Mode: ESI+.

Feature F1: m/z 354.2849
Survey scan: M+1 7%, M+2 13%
103.076   100 [C5H11O2+],
90.977   12,
59.050   11 [C3H7O+],
87.045   9 [C4H7O2+],
82.946   8,
158.964   6,
163.133   5 [C8H19O3+],
101.060   5 [C5H9O2+],
88.113   5,
119.071   5 [C5H11O3+],
80.949   5,
97.007   4,
101.097   4,
88.076   3,
175.133   2
Best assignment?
[M+NH4]+ of C17H36O6; best candidate, uncertain: CCCCOCCOCCOCOCCOCCOCCCC. RT = 18.5 min Energy setting: 27.5.
Ranked candidates for C17H36O6 [M+NH4]+: CCCCOCCOCCOCOCCOCCOCCCC (0.61); something else (0.39)

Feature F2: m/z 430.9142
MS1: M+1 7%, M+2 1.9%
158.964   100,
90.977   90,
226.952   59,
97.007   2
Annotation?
Reads as salt cluster ion (C6H6O12Na7+). RT = 18.5 min Energy setting: 27.5.

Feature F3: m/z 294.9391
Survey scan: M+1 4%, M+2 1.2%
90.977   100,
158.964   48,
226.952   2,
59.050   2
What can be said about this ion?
Reads as inorganic or metal-containing ion. RT = 18.6 min Energy setting: 27.5.

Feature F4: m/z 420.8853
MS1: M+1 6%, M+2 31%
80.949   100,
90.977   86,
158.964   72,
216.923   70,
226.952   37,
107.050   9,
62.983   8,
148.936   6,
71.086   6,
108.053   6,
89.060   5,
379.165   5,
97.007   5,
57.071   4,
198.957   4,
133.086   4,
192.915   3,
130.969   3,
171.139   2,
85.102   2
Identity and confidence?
Reads as inorganic or metal-containing ion. RT = 18.6 min Energy setting: 27.5.

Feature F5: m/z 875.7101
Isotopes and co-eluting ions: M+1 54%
875.710   100 [C55H96NaO6+ (precursor)],
621.487   19 [C39H66NaO4+],
74.097   10,
97.008   7,
569.454   7,
95.086   6 [C7H11+],
593.454   6,
597.487   6 [C37H66NaO4+],
599.505   5,
595.471   5 [C37H64NaO4+],
573.490   4,
547.474   4 [C35H63O4+],
575.505   4,
135.117   4 [C10H15+],
81.071   4 [C6H9+],
69.071   4 [C5H9+],
67.055   3 [C5H7+],
571.472   3 [C35H64NaO4+],
123.117   3 [C9H15+],
109.102   3 [C8H13+],
121.102   3 [C9H13+],
237.222   3 [C16H29O+],
97.005   3,
97.102   3 [C7H13+],
93.071   2 [C7H9+],
543.441   2 [C33H60NaO4+],
107.086   2 [C8H11+],
226.953   2
What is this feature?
Ion C55H96NaO6+, likely [M+Na]+ of C55H96O6; structure open. Likely class: Glycerolipids. A better scan would help confirm this. RT = 18.7 min Energy setting: 27.5.

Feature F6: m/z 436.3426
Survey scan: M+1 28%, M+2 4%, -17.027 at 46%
149.024   100 [C8H5O3+],
97.008   40,
96.922   24,
71.086   23 [C5H11+],
167.034   22 [C8H7O4+],
232.908   17,
209.081   15 [C11H13O4+],
57.071   15 [C4H9+],
164.921   13,
74.097   13,
228.756   12,
232.897   10,
191.071   10 [C11H11O3+],
97.005   7,
89.060   7,
128.954   5,
329.870   5,
178.925   5,
50.051   4
Identity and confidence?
Ion C26H46NO4+, likely [M+NH4]+ of C26H42O4; structure open. Likely class: Benzene and substituted derivatives. RT = 18.6 min Energy setting: 27.5.
Ranked candidates for C26H42O4 [M+NH4]+: Diisononyl phthalate, CC(C)CCCCCCOC(=O)c1ccccc1C(=O)OCCCCCCC(C)C (0.26); 3-O-pentadecyl 1-O-propyl benzene-1,3-dicarboxylate, CCCCCCCCCCCCCCCOC(=O)c1cccc(C(=O)OCCC)c1 (0.06); Dinonyl phthalate, CCCCCCCCCOC(=O)c1ccccc1C(=O)OCCCCCCCCC (0.04); bis(2-ethylheptyl) benzene-1,2-dicarboxylate, CCCCCC(CC)COC(=O)c1ccccc1C(=O)OCC(CC)CCCCC (0.04); something else (0.60)

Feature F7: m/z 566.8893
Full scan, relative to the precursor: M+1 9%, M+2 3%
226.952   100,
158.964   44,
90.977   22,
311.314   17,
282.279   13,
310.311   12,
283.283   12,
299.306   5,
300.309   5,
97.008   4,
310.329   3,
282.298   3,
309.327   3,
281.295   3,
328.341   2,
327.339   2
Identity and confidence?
Reads as salt cluster ion (C8O8F12Na5+). RT = 18.7 min Energy setting: 27.5.

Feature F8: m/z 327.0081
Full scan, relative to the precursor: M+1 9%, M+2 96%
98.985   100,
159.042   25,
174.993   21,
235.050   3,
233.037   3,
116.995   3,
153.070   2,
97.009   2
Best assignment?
Ion formula probably C9H19Cl3O4P+. RT = 18.5 min Energy setting: 27.5.

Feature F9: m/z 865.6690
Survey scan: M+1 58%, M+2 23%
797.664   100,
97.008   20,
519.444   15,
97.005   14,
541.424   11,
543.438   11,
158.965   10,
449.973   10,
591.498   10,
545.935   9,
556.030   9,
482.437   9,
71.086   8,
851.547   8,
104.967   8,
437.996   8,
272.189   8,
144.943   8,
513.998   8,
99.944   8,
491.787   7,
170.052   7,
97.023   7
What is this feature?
Ion formula probably C53H94KO6+. Another ion of the same compound would help confirm this. RT = 18.7 min Energy setting: 27.5.

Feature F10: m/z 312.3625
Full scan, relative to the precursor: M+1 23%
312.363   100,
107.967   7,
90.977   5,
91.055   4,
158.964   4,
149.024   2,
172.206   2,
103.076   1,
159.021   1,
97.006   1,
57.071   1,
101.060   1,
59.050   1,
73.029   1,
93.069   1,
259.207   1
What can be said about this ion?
Ion formula probably C21H46N+. The call may need more than this one scan. RT = 18.7 min Energy setting: 27.5.

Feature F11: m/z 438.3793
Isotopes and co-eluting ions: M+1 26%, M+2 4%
133.086   100,
89.060   80,
239.149   59 [C10H23O6+],
177.112   20,
80.949   15,
149.118   11 [C7H17O3+],
90.977   11,
107.967   10,
151.097   9 [C6H15O4+],
158.964   8,
107.071   8 [C4H11O3+],
71.086   5 [C5H11+],
98.920   5,
97.008   5,
195.123   4 [C8H19O5+],
216.923   4,
121.123   3,
257.144   3,
151.965   3,
182.985   3,
154.118   3,
78.948   3,
67.998   3,
54.040   3
What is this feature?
Ion C23H52NO6+, likely [M+NH4]+ of C23H48O6; structure open. Likely class: Organooxygen compounds. RT = 18.7 min Energy setting: 27.5.
Ranked candidates for C23H48O6 [M+NH4]+: 2-[2-[2-[2-(2-tridecoxyethoxy)ethoxy]ethoxy]ethoxy]ethanol, CCCCCCCCCCCCCOCCOCCOCCOCCOCCO (0.13); CCCCCCCCCCCC(C)OCCOCCOCCOCCOCCO (in silico) (0.08); CCCCCCCC(CCCCC)OCCOCCOCCOCCOCCO (0.03); something else (0.76)

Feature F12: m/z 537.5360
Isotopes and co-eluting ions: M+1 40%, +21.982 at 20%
282.280   100 [C18H36NO+],
299.306   29 [C18H39N2O+],
281.296   29 [C18H37N2+],
300.062   6,
299.063   5,
167.056   4,
91.058   2,
97.006   2
Which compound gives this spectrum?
Likely N-[2-(hexadecanoylamino)ethyl]hexadecanamide, CCCCCCCCCCCCCCCC(=O)NCCNC(=O)CCCCCCCCCCCCCCC or a close isomer (C34H68N2O2, [M+H]+). Likely class: Fatty Acyls. RT = 18.6 min Energy setting: 27.5.
Ranked candidates for C34H68N2O2 [M+H]+: N-[2-(hexadecanoylamino)ethyl]hexadecanamide, CCCCCCCCCCCCCCCC(=O)NCCNC(=O)CCCCCCCCCCCCCCC (0.73); 2-hexyl-N-[2-(2-hexyldecanoylamino)ethyl]decanamide, CCCCCCCCC(CCCCCC)C(=O)NCCNC(=O)C(CCCCCC)CCCCCCCC (0.04); something else (0.23)

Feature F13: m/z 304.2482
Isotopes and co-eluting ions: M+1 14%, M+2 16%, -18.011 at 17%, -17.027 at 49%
111.117   100 [C8H15+],
69.071   23 [C5H9+],
199.170   8 [C12H23O2+],
82.946   4,
113.060   3,
97.007   3,
71.050   2,
286.959   2
Best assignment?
Likely 2,2,4-Trimethyl-1,3-pentadienol diisobutyrate, CC(C)C(=O)OCC(C)(C)C(OC(=O)C(C)C)C(C)C (C16H30O4, [M+NH4]+). Likely class: Carboxylic acids and derivatives. RT = 18.5 min Energy setting: 27.5.
Ranked candidates for C16H30O4 [M+NH4]+: 2,2,4-Trimethyl-1,3-pentadienol diisobutyrate, CC(C)C(=O)OCC(C)(C)C(OC(=O)C(C)C)C(C)C (0.88); (3-butanoyloxy-2,2,4-trimethylpentyl) butanoate, CCCC(=O)OCC(C)(C)C(OC(=O)CCC)C(C)C (0.04); something else (0.08)

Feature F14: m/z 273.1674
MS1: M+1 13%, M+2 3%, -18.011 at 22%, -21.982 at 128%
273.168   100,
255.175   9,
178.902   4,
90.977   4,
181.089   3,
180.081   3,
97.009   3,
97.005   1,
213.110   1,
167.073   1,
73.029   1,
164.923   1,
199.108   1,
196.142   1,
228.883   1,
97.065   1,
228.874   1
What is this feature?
The ion is C12H26NaO5+. Another ion of the same compound would help confirm this. RT = 18.6 min Energy setting: 27.5.

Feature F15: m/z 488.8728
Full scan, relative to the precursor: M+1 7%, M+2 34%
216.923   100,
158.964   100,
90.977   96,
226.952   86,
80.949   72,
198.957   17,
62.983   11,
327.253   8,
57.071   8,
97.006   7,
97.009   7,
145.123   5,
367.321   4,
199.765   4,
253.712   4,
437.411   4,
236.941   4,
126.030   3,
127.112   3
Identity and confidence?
Reads as inorganic or metal-containing ion. RT = 18.6 min Energy setting: 27.5.

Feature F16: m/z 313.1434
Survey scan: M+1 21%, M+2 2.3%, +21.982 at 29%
91.055   100 [C7H7+],
149.024   32 [C8H5O3+],
159.021   14,
215.084   11,
209.081   6 [C11H13O4+],
191.070   5 [C11H11O3+],
275.141   5,
57.071   4 [C4H9+],
219.078   3,
97.007   3,
59.050   3
What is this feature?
Likely Benzyl butyl phthalate, CCCCOC(=O)c1ccccc1C(=O)OCc1ccccc1 or a close isomer (C19H20O4, [M+H]+). Likely class: Benzene and substituted derivatives. RT = 18.7 min Energy setting: 27.5.
Ranked candidates for C19H20O4 [M+H]+: Benzyl butyl phthalate, CCCCOC(=O)c1ccccc1C(=O)OCc1ccccc1 (0.83); something else (0.17)

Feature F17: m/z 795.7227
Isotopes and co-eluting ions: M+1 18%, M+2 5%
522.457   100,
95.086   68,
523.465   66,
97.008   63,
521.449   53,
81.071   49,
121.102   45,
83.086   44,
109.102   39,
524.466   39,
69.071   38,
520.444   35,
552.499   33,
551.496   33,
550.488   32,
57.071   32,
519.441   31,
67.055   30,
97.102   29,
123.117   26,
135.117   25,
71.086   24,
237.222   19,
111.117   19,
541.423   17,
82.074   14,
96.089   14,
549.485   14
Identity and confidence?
Low-mass fragments fit 135.117 C10H15+, 123.117 C9H15+, 121.102 C9H13+, 111.117 C8H15+, 109.102 C8H13+, 97.102 C7H13+, 95.086 C7H11+, 83.086 C6H11+, 81.071 C6H9+, 71.086 C5H11+, 69.071 C5H9+, 67.055 C5H7+, 57.071 C4H9+. No confident formula. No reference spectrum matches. RT = 18.6 min Energy setting: 27.5.

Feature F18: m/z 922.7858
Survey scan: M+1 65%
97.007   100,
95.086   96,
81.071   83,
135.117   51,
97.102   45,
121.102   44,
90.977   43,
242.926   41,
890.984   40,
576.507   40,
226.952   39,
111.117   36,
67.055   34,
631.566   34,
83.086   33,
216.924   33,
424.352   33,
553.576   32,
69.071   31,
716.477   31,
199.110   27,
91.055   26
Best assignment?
Ion formula probably C59H104NO6+. RT = 18.7 min Energy setting: 27.5.

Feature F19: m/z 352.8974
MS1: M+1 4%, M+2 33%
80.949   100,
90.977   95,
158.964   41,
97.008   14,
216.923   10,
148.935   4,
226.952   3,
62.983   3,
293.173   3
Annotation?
Reads as inorganic or metal-containing ion. RT = 18.6 min Energy setting: 27.5.

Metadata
Organism or sample type: Homo sapiens
Mass spectrometer: Thermo Q Exactive Orbitrap
Preparation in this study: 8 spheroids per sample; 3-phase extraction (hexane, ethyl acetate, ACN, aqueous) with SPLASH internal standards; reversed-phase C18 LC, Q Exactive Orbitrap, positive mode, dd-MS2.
Sample metadata: time: day 19; treatment: adipogenic differentiation cocktail; extract: hexane phase; method: hexane phase; reversed phase C18; positive mode; material: Adipocyte spheroids; strain: TERT-hWA
Project: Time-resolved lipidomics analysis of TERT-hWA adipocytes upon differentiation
